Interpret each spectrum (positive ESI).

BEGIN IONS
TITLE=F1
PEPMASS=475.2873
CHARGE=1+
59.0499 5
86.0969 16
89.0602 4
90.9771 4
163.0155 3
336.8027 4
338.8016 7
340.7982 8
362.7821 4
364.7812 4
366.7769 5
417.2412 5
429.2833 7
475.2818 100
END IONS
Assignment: Neutral losses: CH2O2 to 429.2833. By mass alone: 89.0602 C4H9O2+, 86.0969 C5H12N+, 59.0499 C3H7O+. Observed at 51.2 min.

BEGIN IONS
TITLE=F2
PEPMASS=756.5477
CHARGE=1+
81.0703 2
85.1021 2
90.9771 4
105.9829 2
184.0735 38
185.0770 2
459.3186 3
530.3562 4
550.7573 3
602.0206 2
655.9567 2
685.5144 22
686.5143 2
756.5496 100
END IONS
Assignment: Tentative composition C40H80NNaO8P+. A better scan would help confirm this. (p = 0.50). Observed at 50.7 min.
Assigned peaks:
756.5496: C40H80NNaO8P+ (precursor)
686.5143: C38H73NO7P+
685.5144: C37H75NaO7P+
85.1021: C6H13+
81.0703: C6H9+

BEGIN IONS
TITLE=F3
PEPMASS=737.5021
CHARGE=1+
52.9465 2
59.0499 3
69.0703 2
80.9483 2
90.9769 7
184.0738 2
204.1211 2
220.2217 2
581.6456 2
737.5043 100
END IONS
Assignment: By mass alone: 69.0703 C5H9+, 59.0499 C3H7O+. Observed at 50.5 min.

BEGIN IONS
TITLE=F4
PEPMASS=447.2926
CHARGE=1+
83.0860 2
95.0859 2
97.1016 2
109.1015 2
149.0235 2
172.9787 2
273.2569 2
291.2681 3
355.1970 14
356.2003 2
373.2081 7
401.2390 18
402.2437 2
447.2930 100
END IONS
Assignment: Composition C21H44NaO8+; not identified further. Another ion of the same compound would help confirm this. Observed at 50.2 min.

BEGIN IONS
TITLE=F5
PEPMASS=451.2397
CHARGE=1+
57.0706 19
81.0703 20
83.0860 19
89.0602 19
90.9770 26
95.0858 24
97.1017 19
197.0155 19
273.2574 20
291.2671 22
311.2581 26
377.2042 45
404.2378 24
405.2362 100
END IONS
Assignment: Neutral losses: CH2O2 to 405.2362. By mass alone: 97.1017 C7H13+, 95.0858 C7H11+, 89.0602 C4H9O2+, 83.0860 C6H11+, 81.0703 C6H9+, 57.0706 C4H9+. Formula candidates: C18H35N4O9+, score 0.25. Observed at 50.7 min.

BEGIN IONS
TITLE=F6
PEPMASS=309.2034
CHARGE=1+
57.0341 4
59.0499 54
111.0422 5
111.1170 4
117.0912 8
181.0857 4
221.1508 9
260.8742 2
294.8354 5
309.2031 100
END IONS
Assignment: Tentatively 2,2,4-Trimethyl-1,3-pentadienol diisobutyrate, CC(C)C(=O)OCC(C)(C)C(OC(=O)C(C)C)C(C)C or a related isomer (C16H30O4, [M+Na]+). (p = 0.61). Observed at 50.4 min.
Ranked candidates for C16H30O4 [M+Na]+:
30% 2,2,4-Trimethyl-1,3-pentadienol diisobutyrate, CC(C)C(=O)OCC(C)(C)C(OC(=O)C(C)C)C(C)C
70% not listed
Assigned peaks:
309.2031: C16H30NaO4+ (precursor)
117.0912: C6H13O2+
111.1170: C8H15+
111.0422: C4H8NaO2+
59.0499: C3H7O+
57.0341: C3H5O+

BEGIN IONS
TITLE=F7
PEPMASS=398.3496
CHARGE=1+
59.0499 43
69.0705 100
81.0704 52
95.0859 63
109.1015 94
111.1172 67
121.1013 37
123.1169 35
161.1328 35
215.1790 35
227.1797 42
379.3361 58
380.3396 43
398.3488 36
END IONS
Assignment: Neutral losses: H2O to 380.3396. By mass alone: 161.1328 C12H17+, 123.1169 C9H15+, 121.1013 C9H13+, 111.1172 C8H15+, 109.1015 C8H13+, 95.0859 C7H11+, 81.0704 C6H9+, 69.0705 C5H9+, 59.0499 C3H7O+. Observed at 50.2 min.

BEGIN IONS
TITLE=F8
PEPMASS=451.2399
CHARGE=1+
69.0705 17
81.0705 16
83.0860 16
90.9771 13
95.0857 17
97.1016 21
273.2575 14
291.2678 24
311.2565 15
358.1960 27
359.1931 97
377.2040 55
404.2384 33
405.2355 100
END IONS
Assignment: Neutral losses: CH2O2 to 405.2355. By mass alone: 97.1016 C7H13+, 95.0857 C7H11+, 83.0860 C6H11+, 81.0705 C6H9+, 69.0705 C5H9+. Observed at 50.2 min.

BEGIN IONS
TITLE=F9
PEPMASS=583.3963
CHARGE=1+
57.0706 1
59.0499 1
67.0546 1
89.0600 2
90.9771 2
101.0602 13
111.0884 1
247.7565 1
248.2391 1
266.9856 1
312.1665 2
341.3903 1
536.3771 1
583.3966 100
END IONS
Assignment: By mass alone: 101.0602 C5H9O2+, 89.0600 C4H9O2+, 67.0546 C5H7+, 59.0499 C3H7O+, 57.0706 C4H9+. Observed at 50.9 min.

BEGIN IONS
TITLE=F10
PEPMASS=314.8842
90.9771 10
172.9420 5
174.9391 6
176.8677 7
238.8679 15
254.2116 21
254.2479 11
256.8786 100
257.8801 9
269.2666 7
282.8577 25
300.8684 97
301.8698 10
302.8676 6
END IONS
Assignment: Reads as inorganic or metal-containing ion. (p = 0.80). Observed at 50.5 min.

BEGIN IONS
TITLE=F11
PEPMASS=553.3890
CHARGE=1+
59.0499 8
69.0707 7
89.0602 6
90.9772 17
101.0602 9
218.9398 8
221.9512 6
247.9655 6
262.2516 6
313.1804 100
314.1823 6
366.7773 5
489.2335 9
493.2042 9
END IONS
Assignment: By mass alone: 101.0602 C5H9O2+, 89.0602 C4H9O2+, 69.0707 C5H9+, 59.0499 C3H7O+. Formula candidates: C35H53O5+, score 0.37. Observed at 50.2 min.

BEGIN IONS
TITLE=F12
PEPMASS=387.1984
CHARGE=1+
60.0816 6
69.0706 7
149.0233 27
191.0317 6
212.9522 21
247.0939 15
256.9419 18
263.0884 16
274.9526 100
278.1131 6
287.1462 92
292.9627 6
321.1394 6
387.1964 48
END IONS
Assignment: By mass alone: 69.0706 C5H9+, 60.0816 C3H10N+. Observed at 50.3 min.

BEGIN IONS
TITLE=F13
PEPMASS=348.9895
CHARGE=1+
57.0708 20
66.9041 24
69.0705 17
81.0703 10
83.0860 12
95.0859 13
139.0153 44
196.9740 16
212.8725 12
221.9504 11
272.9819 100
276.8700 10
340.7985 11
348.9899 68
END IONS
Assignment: [M+Na]+ of C9H18Cl3O4P; probably Tris(1-chloro-2-propyl)phosphate, CC(CCl)OP(=O)(OC(C)CCl)OC(C)CCl or a near isomer. (p = 0.76). Observed at 50.6 min.
Ranked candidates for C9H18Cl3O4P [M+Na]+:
29% Tris(1-chloro-2-propyl)phosphate, CC(CCl)OP(=O)(OC(C)CCl)OC(C)CCl
5% Tris(3-chloropropyl) phosphate, O=P(OCCCCl)(OCCCCl)OCCCCl
4% bis(1-chloropropan-2-yl) 2-chloropropyl phosphate, CC(Cl)COP(=O)(OC(C)CCl)OC(C)CCl
3% Tris(2-chloropropyl) phosphate, CC(Cl)COP(=O)(OCC(C)Cl)OCC(C)Cl
59% not listed
Assigned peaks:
348.9899: C9H18Cl3NaO4P+ (precursor)
95.0859: C7H11+
83.0860: C6H11+
81.0703: C6H9+
69.0705: C5H9+
57.0708: C4H9+

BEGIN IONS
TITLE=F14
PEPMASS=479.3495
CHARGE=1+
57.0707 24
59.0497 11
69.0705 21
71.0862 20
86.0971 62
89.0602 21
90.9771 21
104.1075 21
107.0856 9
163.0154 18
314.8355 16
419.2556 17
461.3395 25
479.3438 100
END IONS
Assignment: Neutral losses: H2O to 461.3395. By mass alone: 107.0856 C8H11+, 104.1075 C5H14NO+, 89.0602 C4H9O2+, 86.0971 C5H12N+, 71.0862 C5H11+, 69.0705 C5H9+, 59.0497 C3H7O+, 57.0707 C4H9+. Formula candidates: C27H47N2O5+, score 0.19. Observed at 50.9 min.

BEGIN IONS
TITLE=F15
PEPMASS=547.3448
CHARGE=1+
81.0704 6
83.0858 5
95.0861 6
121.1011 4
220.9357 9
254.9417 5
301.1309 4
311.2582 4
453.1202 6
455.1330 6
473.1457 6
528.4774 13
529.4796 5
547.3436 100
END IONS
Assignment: By mass alone: 121.1011 C9H13+, 95.0861 C7H11+, 83.0858 C6H11+, 81.0704 C6H9+. Observed at 50.7 min.

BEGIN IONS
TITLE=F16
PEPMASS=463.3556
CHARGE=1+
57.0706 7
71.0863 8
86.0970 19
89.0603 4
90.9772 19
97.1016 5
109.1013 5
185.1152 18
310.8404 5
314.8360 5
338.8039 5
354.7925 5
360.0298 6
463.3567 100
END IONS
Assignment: By mass alone: 109.1013 C8H13+, 97.1016 C7H13+, 89.0603 C4H9O2+, 86.0970 C5H12N+, 71.0863 C5H11+, 57.0706 C4H9+. Observed at 50.4 min.

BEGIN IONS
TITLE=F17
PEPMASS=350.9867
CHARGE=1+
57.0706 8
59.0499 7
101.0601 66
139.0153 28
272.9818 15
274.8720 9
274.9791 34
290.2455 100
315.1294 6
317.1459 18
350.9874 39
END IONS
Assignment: By mass alone: 101.0601 C5H9O2+, 59.0499 C3H7O+, 57.0706 C4H9+. Observed at 50.8 min.

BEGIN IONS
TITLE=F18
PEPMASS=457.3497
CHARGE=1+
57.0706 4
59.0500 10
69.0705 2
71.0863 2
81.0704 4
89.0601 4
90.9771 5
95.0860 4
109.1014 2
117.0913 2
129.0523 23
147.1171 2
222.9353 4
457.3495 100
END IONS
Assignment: By mass alone: 147.1171 C11H15+, 117.0913 C6H13O2+, 109.1014 C8H13+, 95.0860 C7H11+, 89.0601 C4H9O2+, 81.0704 C6H9+, 71.0863 C5H11+, 69.0705 C5H9+, 57.0706 C4H9+. Observed at 50.4 min.

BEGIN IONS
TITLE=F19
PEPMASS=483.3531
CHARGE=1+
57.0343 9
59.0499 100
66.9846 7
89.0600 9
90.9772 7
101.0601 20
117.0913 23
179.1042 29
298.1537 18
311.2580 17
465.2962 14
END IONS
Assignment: [M+H]+ of C24H50O9; probably PPG (8), CC(O)COC(C)COC(C)COC(C)COC(C)COC(C)COC(C)COC(C)CO or a near isomer. A better scan would help confirm this. (p = 0.79). Observed at 50.2 min.
Ranked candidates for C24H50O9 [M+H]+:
23% PPG (8), CC(O)COC(C)COC(C)COC(C)COC(C)COC(C)COC(C)COC(C)CO
7% CC(O)COC(C)COC(C)COC(C)COCC(C)OCC(C)OCC(C)OCC(C)O
70% not listed
Assigned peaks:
117.0913: C6H13O2+
101.0601: C5H9O2+
89.0600: C4H9O2+
59.0499: C3H7O+
57.0343: C3H5O+

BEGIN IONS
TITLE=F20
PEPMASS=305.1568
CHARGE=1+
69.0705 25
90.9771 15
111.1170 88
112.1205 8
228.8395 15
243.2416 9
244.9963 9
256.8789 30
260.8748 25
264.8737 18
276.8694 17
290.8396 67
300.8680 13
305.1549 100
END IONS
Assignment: By mass alone: 111.1170 C8H15+, 69.0705 C5H9+. Observed at 50.6 min.

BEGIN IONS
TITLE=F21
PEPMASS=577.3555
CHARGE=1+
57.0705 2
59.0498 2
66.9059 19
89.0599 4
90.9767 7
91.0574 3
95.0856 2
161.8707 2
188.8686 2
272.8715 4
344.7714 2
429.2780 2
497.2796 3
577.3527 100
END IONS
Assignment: By mass alone: 95.0856 C7H11+, 89.0599 C4H9O2+, 59.0498 C3H7O+, 57.0705 C4H9+. Observed at 50.4 min.

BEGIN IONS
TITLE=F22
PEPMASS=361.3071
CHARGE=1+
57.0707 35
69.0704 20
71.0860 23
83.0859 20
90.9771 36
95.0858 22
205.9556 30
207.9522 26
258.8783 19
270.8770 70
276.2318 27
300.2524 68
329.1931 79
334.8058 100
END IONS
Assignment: Composition C22H42NaO2+; not identified further. Another ion of the same compound would help confirm this. Some main peaks are unassigned, so the spectrum may be mixed. Observed at 50.6 min.

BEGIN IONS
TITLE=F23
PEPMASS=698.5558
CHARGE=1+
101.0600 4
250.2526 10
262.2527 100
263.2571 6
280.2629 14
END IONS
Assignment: A weak lead: HexCer 34:2;O2, C40H75NO8, [M+H]+. (p = 0.57). Observed at 50.2 min.
Assigned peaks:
262.2527: C18H32N+
250.2526: C17H32N+
101.0600: C5H9O2+

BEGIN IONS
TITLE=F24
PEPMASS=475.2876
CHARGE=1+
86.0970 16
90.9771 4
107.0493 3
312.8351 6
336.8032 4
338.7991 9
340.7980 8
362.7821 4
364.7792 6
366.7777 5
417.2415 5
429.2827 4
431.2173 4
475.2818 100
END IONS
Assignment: Neutral losses: CH2O2 to 429.2827. By mass alone: 107.0493 C7H7O+, 86.0970 C5H12N+. Observed at 50.5 min.

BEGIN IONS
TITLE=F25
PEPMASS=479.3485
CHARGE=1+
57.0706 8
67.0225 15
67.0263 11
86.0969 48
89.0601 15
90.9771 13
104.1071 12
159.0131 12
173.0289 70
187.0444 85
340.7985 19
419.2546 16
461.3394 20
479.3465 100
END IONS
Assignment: Neutral losses: H2O to 461.3394. By mass alone: 104.1071 C5H14NO+, 89.0601 C4H9O2+, 86.0969 C5H12N+, 57.0706 C4H9+. Observed at 50.2 min.

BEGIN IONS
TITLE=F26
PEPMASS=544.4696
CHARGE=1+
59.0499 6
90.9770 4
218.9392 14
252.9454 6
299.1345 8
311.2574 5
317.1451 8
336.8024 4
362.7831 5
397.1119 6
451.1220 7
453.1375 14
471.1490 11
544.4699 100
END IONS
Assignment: Tentative composition C33H63NNaO3+. Observed at 50.8 min.

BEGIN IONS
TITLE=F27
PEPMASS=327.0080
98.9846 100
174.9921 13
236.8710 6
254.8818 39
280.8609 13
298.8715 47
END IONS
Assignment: Tentative composition C9H19Cl3O4P+. Observed at 50.4 min.

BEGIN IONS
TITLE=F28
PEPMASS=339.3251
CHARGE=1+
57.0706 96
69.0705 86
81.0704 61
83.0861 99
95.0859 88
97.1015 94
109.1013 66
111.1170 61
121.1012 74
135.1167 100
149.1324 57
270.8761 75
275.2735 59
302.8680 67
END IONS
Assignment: Tentatively 8-hydroxydocosanoic acid, CCCCCCCCCCCCCCC(O)CCCCCCC(=O)O or a related isomer (C22H44O3, [M+H-H2O]+). (p = 0.51). Observed at 50.5 min.
Assigned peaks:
275.2735: C20H35+
149.1324: C11H17+
135.1167: C10H15+
121.1012: C9H13+
111.1170: C8H15+
109.1013: C8H13+
97.1015: C7H13+
95.0859: C7H11+
83.0861: C6H11+
81.0704: C6H9+
69.0705: C5H9+
57.0706: C4H9+

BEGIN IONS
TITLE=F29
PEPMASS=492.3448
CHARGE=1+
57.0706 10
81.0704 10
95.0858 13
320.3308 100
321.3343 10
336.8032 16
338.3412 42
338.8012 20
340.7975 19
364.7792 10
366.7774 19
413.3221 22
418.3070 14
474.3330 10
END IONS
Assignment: Probably LPE O-20:2, C25H50NO6P, as [M+H]+. Observed at 51.0 min.

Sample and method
Source: Bathymodiolus azoricus
MS platform: Q Exactive
Preparation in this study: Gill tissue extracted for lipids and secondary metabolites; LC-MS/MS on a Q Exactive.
Material: gill tissue
Title: Bathymodiolus comp
Tags: metabolomics
MassIVE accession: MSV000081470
